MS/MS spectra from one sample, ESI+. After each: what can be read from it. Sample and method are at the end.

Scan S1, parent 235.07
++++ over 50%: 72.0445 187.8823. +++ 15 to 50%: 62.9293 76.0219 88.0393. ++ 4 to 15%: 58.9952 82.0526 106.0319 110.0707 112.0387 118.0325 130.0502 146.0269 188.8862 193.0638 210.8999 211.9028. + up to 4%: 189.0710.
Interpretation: Fragments with one fitting formula: 130.0502 C5H8NO3+, 88.0393 C3H6NO2+, 72.0445 C3H6NO+. It comes off at 6.5 min.

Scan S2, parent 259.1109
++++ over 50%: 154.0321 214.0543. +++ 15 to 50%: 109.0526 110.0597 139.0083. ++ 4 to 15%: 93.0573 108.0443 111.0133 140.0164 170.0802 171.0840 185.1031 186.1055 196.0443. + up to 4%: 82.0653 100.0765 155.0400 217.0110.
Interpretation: Fragments with one fitting formula: 110.0597 C6H8NO+, 108.0443 C6H6NO+. It comes off at 6.5 min.

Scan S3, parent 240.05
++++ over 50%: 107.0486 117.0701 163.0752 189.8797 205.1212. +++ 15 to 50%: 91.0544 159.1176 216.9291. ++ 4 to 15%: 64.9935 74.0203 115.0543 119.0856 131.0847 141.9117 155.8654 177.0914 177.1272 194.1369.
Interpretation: Likely inorganic or metal-containing ion. A better scan would help confirm this. It comes off at 6.7 min.

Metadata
Organism: Homo sapiens
Mass spectrometer: Q Exactive
Extract: chloroform/methanol/water (1:3:1)
Method: pHILIC, Q Exactive, positive mode MS/MS
Clinical group: resistant hypertension patients
Material: urine
Smoking: NonSmoker
Dataset: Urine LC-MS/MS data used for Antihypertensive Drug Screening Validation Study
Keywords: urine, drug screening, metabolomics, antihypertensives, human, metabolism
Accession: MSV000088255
